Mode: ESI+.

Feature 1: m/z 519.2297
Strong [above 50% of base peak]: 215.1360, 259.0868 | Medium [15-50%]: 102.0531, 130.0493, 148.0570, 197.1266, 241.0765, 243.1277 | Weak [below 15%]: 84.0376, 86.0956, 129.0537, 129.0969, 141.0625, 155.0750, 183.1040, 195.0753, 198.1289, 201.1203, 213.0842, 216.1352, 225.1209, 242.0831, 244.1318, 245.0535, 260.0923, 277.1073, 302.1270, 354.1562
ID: Ion C21H35N4O11+, likely [M+H]+ of C21H34N4O11; structure open. Class: Polypeptides. Retention 0.9 min.
Fragment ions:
86.0956: C5H12N+
129.0537: C6H9O3+
130.0493: C5H8NO3+
195.0753: C9H11N2O3+
197.1266: C10H17N2O2+
213.0842: C9H13N2O4+
225.1209: C11H17N2O3+
243.1277: C6H19N4O6+
245.0535: C12H9N2O4+
Candidates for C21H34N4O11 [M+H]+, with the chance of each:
0.10 CC(C)CC(NC(=O)C(N)CCC(=O)O)C(=O)NC(CCC(=O)O)C(=O)NC(CCC(=O)O)C(=O)O (in silico)
0.03 CCC(C)C(NC(=O)C(N)CCC(=O)O)C(=O)NC(CCC(=O)O)C(=O)NC(CCC(=O)O)C(=O)O (in silico)
0.87 something else

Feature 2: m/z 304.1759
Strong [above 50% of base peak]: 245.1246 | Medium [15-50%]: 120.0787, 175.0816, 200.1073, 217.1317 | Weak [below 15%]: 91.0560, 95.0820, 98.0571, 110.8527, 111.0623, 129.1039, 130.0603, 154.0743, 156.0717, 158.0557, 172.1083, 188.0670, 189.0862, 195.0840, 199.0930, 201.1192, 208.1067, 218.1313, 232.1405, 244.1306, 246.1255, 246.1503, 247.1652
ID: Likely N=C(N)NCCCC1NC(=O)C(Cc2ccccc2)NC1=O or a close isomer (C15H21N5O2, [M+H]+). Class: Carboxylic acids and derivatives. Retention 1.0 min.
Fragment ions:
130.0603: C4H8N3O2+
172.1083: C7H14N3O2+
200.1073: C13H14NO+
208.1067: C10H14N3O2+ loss of C5H8N2
217.1317: C13H17N2O+ loss of C2H5N3O
Candidates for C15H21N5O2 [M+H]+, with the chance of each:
0.74 N=C(N)NCCCC1NC(=O)C(Cc2ccccc2)NC1=O
0.26 something else

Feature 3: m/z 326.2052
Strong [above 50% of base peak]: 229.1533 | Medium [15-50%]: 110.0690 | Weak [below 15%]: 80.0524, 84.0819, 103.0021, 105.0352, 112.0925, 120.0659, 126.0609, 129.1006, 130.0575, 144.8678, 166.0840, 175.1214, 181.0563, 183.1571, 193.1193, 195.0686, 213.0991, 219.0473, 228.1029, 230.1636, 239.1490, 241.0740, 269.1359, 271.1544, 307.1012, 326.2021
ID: Ion C16H28N3O4+, likely [M+H]+ of C16H27N3O4; structure open. This scan alone may not settle the call. Retention 1.6 min.
Fragment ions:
103.0021: C3H3O4+
120.0659: C4H10NO3+
129.1006: C6H13N2O+
166.0840: C9H12NO2+
175.1214: C11H15N2+
229.1533: C11H21N2O3+ loss of C5H7NO
230.1636: C14H20N3+ loss of C2H8O4
326.2021: precursor
Candidates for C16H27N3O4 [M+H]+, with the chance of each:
0.10 Pro-Pro-Ile, CCC(C)C(NC(=O)C1CCCN1C(=O)C1CCCN1)C(=O)O
0.06 CC(C)C(NC(=O)C1CCN(C(=O)C2CCCN2)CC1)C(=O)O
0.03 Pro-Pro-Leu, CC(C)CC(NC(=O)C1CCCN1C(=O)C1CCCN1)C(=O)O
0.81 something else

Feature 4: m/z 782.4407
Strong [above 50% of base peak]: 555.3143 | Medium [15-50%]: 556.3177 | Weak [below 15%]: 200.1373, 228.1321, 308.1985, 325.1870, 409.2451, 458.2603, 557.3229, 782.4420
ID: [M+H]+ of C35H59N9O11; a weak lead is CCC(C)C(NC(=O)C(N)CC(N)=O)C(=O)N1CCCC1C(=O)N1CCCC1C(=O)NC(CC(C)C)C(=O)NC(C(=O)NC(CCC(N)=O)C(=O)O)C(C)O or something close to it. Class: Polypeptides. Retention 3.8 min.
Fragment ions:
308.1985: C21H26NO+
782.4420: precursor
Candidates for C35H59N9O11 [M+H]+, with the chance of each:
0.26 CCC(C)C(NC(=O)C(N)CC(N)=O)C(=O)N1CCCC1C(=O)N1CCCC1C(=O)NC(CC(C)C)C(=O)NC(C(=O)NC(CCC(N)=O)C(=O)O)C(C)O
0.74 something else

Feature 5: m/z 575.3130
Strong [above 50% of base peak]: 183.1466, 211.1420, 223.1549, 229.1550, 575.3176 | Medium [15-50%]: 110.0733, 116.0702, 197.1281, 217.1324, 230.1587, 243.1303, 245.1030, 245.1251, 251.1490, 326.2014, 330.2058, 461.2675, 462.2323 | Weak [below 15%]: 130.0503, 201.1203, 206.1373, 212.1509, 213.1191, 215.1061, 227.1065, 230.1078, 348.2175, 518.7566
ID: Ion C26H44N6NaO7+, likely [M+Na]+ of C26H44N6O7; structure open. Another ion of the same compound would help confirm this. Retention 3.9 min.
Fragment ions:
116.0702: C5H10NO2+
130.0503: C5H8NO3+
183.1466: C8H20N2NaO+
201.1203: C7H18N2NaO3+
215.1061: C14H15O2+
217.1324: C13H17N2O+
223.1549: C11H19N4O+
227.1065: C15H15O2+
330.2058: C20H28NO3+
575.3176: precursor

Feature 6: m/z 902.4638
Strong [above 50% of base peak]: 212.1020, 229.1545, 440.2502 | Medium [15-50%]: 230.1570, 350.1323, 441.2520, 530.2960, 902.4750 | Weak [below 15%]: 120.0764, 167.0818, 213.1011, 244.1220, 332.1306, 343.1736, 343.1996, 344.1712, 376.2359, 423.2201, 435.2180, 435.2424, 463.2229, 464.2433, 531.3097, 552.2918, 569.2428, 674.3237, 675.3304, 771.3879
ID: Tentative composition C42H64N9O13+. Retention 4.4 min.
Fragment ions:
120.0764: C3H10N3O2+
167.0818: C8H11N2O2+
212.1020: C9H14N3O3+
213.1011: C13H13N2O+
229.1545: C11H21N2O3+
376.2359: C24H30N3O+

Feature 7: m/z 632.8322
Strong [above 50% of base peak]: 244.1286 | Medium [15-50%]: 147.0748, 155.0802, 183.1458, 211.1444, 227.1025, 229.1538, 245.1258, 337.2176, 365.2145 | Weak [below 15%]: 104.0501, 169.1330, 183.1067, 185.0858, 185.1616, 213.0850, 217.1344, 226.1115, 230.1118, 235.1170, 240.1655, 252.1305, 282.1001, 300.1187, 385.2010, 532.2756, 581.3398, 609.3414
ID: Fragments with one fitting formula: 147.0748 C5H11N2O3+, 104.0501 C7H6N+. Retention 4.5 min.

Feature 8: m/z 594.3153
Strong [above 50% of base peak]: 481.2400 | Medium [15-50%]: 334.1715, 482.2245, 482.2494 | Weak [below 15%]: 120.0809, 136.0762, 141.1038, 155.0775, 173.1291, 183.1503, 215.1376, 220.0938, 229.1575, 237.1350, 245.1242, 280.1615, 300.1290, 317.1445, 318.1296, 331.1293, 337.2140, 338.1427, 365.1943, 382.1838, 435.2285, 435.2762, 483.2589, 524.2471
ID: Fragments with one fitting formula: 136.0762 C8H10NO+, 120.0809 C8H10N+. Retention 4.6 min.

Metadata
Organism or sample type: Staphylococcus aureus
MS platform: impact
Sample: method: positive polarity, MS2; medium: RPMI + 10% LB; time: 5.25 h; strain: D592
Project: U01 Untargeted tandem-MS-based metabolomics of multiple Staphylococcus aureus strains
